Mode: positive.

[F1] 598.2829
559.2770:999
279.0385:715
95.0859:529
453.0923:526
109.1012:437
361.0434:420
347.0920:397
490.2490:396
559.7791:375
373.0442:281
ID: Fragments with one fitting formula: 109.1012 C8H13+, 95.0859 C7H11+.

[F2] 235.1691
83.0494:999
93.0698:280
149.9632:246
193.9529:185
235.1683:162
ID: C15H23O2+; most likely C15H22O2 as [M+H]+. No structure assigned. Confidence 0.78.
Ranked candidates for C15H22O2 [M+H]+: CC(C)=CC(=O)C(O)C(C)CC1=CC=CCC1: 0.12 | (1-methylcyclohexyl) bicyclo[2.2.1]hept-2-ene-1-carboxylate, CC1(OC(=O)C23C=CC(CC2)C3)CCCCC1: 0.05 | 2-(furan-3-yl)-1-(4-propan-2-ylcyclohexyl)ethanone, CC(C)C1CCC(C(=O)Cc2ccoc2)CC1: 0.04 | something else: 0.79
Peak assignments: 83.0494 C5H7O+ | 93.0698 C7H9+ | 235.1683 C15H23O2+ precursor

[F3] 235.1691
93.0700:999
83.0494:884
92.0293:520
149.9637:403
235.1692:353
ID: C15H23O2+; most likely C15H22O2 as [M+H]+. No structure assigned. Confidence 0.71.
Ranked candidates for C15H22O2 [M+H]+: (1-methylcyclohexyl) bicyclo[2.2.1]hept-2-ene-1-carboxylate, CC1(OC(=O)C23C=CC(CC2)C3)CCCCC1: 0.32 | CC(C)=CC(=O)C(O)C(C)CC1=CC=CCC1: 0.05 | CC(C)=CC(=O)C(O)C(C)C12CC=C(C)C1C2: 0.03 | something else: 0.60
Peak assignments: 83.0494 C5H7O+ | 93.0700 C7H9+ | 235.1692 C15H23O2+ precursor
